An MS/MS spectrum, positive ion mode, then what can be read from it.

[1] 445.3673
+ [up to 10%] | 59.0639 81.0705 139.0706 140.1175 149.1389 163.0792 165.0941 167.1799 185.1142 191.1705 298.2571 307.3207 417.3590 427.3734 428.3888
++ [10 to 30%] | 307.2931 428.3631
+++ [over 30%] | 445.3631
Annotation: Low-mass fragments fit 167.1799 C12H23+, 140.1175 C7H14N3+, 81.0705 C6H9+. No confident formula. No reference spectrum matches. Retention 463 s.

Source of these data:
Study design: Tibialis anterior muscle from wild type mice and mdx/mTR mice, a model of muscular dystrophy, was profiled by metabolomics and shotgun lipidomics. The two genotype groups (6 mice each) are compared.
Sample: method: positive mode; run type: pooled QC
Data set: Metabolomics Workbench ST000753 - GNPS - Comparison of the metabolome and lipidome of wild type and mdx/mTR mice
